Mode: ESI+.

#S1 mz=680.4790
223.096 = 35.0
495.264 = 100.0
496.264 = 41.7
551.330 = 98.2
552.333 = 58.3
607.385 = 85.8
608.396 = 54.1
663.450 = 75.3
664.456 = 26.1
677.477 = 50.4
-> Best ion formula, uncertain: C42H67NO4P+. A better scan would help confirm this. tR 11.0 min.

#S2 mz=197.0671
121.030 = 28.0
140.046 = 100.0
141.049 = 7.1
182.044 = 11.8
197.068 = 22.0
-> [M+H]+ of C7H8N4O3; best candidate, uncertain: 1,7-dimethyluric acid, Cn1c(=O)[nH]c2[nH]c(=O)n(C)c2c1=O. tR 0.8 min.
Peak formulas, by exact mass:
m/z 140.046 C5H6N3O2+ (loss of C2H3NO)
m/z 182.044 C6H6N4O3+•
m/z 197.068 C7H9N4O3+ precursor
Candidates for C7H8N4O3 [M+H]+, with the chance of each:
1,7-dimethyluric acid, Cn1c(=O)[nH]c2[nH]c(=O)n(C)c2c1=O, p=62%
1,3-dimethyluric acid, Cn1c(=O)c2[nH]c(=O)[nH]c2n(C)c1=O, p=4%
other, p=34%

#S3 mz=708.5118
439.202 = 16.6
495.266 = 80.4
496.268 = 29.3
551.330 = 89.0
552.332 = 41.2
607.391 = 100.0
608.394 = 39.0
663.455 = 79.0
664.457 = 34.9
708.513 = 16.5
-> Candidate ion formulas, none certain: C46H66N3O3+, score 0.13. Losses from the precursor: C2H7N to 663.455. tR 10.9 min.

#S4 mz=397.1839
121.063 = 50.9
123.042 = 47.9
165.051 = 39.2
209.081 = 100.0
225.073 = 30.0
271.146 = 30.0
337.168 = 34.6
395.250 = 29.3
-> Likely formula C18H30O8 ([M+Na]+, ion C18H30NaO8+). A better scan would help confirm this. tR 11.6 min.
Peak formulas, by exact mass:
m/z 121.063 C6H10NaO+
m/z 123.042 C5H8NaO2+
m/z 209.081 C11H13O4+

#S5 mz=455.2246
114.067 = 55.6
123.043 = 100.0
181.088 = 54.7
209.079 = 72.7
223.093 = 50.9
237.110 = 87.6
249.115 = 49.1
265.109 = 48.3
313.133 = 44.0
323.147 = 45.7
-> Best ion formula, uncertain: C23H31N6O2S+. A better scan would help confirm this. tR 10.9 min.
Peak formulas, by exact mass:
m/z 114.067 C4H8N3O+
m/z 209.079 C7H9N6O2+
m/z 237.110 C9H13N6O2+
m/z 249.115 C15H13N4+
m/z 265.109 C15H13N4O+

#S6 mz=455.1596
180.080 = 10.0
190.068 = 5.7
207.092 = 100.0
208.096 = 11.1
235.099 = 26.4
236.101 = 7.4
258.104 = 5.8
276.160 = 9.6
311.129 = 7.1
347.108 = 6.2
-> Likely formula C22H23ClN6O3 ([M+H]+, ion C22H24ClN6O3+). tR 3.7 min.
Peak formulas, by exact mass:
m/z 180.080 C7H15ClNO2+
m/z 207.092 C14H11N2+
m/z 235.099 C14H11N4+
m/z 276.160 C16H22NO3+
m/z 311.129 C20H15N4+
m/z 347.108 C20H16ClN4+
Candidates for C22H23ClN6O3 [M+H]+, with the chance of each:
CC(O)CC(O)c1nc(Cl)c(CO)n1Cc1ccc(-c2ccccc2-c2nn[nH]n2)cc1 (in silico), p=17%
other, p=83%

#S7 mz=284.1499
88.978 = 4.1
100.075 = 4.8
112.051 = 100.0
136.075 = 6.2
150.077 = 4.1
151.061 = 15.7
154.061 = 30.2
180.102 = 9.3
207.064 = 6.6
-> Small ions: 112.051 C4H6N3O+. tR 0.5 min.

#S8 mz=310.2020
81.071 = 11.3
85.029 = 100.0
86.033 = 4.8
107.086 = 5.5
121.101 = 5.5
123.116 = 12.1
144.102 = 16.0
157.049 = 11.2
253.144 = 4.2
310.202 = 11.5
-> A weak lead: CAR 10:3, C17H27NO4, [M+H]+. tR 3.9 min.
Peak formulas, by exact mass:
m/z 81.071 C6H9+
m/z 85.029 C4H5O2+
m/z 107.086 C8H11+
m/z 121.101 C9H13+
m/z 144.102 C7H14NO2+
m/z 157.049 C7H9O4+
m/z 253.144 C14H21O4+ (loss of C3H7N)
m/z 310.202 C17H28NO4+ precursor

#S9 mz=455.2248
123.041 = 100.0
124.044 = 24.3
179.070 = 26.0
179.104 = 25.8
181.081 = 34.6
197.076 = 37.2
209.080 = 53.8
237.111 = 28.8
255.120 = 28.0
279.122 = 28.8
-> Best ion formula, uncertain: C23H31N6O2S+. A better scan would help confirm this. tR 11.0 min.
Peak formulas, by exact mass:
m/z 179.070 C8H9N3O2+•
m/z 179.104 C7H11N6+
m/z 237.111 C9H13N6O2+
m/z 255.120 C17H19S+
m/z 279.122 C19H19S+

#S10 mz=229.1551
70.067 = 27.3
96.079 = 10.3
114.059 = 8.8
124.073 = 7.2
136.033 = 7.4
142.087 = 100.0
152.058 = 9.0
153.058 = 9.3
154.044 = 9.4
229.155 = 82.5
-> [M]+ of C11H21N2O3; best candidate, uncertain: Tmap, CC(C(=O)N1CCCC1C(=O)[O-])[N+](C)(C)C. A better scan would help confirm this. tR 0.4 min.
Peak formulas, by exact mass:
m/z 142.087 C7H12NO2+ (loss of C4H9NO)
m/z 229.155 C11H21N2O3+ precursor
Candidates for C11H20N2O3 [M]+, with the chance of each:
Tmap, CC(C(=O)N1CCCC1C(=O)[O-])[N+](C)(C)C, p=63%
other, p=37%

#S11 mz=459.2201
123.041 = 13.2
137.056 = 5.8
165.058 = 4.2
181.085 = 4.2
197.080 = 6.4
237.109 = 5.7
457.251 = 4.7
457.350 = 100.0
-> Reads as magnesium adduct ion (MgC16H38N3O8Cl+). A better scan would help confirm this. tR 11.0 min.

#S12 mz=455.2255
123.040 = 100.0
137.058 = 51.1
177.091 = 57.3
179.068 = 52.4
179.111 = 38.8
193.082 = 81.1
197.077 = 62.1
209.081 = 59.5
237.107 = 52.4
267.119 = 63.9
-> Best ion formula, uncertain: C23H31N6O2S+. A better scan would help confirm this. tR 10.8 min.

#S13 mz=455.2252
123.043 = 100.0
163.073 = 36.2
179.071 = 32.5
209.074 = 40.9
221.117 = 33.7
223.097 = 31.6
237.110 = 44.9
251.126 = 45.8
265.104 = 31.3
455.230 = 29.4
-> Best ion formula, uncertain: C23H31N6O2S+. A better scan would help confirm this. tR 11.1 min.
Peak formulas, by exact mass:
m/z 163.073 C6H7N6+
m/z 209.074 C8H11N5S+•
m/z 221.117 C11H15N3O2+•
m/z 237.110 C9H13N6O2+
m/z 251.126 C10H15N6O2+

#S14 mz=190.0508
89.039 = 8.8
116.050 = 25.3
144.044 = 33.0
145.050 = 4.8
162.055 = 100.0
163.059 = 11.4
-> [M+H]+ of C10H7NO3, probably Kynurenic acid, O=C(O)c1cc(=O)c2ccccc2[nH]1. tR 1.2 min.
Peak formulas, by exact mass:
m/z 89.039 C7H5+
m/z 116.050 C8H6N+ (loss of C2H2O3)
m/z 144.044 C9H6NO+ (loss of CH2O2)
m/z 162.055 C9H8NO2+ (loss of CO)
Candidates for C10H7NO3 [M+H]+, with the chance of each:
Kynurenic acid, O=C(O)c1cc(=O)c2ccccc2[nH]1, p=80%
8-hydroxy-2-quinolinecarboxylic acid, O=C(O)c1ccc2cccc(O)c2n1, p=5%
other, p=15%

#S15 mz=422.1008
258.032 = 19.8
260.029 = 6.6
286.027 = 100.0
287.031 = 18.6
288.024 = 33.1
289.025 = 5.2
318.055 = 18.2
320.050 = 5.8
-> [M+H]+ of C20H20ClNO7, probably O-Des[2-aminoethyl]-O-carboxymethyl dehydroamlodipine, CCOC(=O)c1c(COCC(=O)O)nc(C)c(C(=O)OC)c1-c1ccccc1Cl. tR 5.0 min.
Peak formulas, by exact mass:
m/z 258.032 C14H9ClNO2+
m/z 286.027 C15H9ClNO3+
m/z 318.055 C16H13ClNO4+
Candidates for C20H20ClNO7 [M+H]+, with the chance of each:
O-Des[2-aminoethyl]-O-carboxymethyl dehydroamlodipine, CCOC(=O)c1c(COCC(=O)O)nc(C)c(C(=O)OC)c1-c1ccccc1Cl, p=88%
other, p=12%

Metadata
Source: Homo sapiens
Acquired on: maXis
Sample: treatment: storage in freezer for 1 month; material: urine
Title: Urine Storage Study 5.16.22
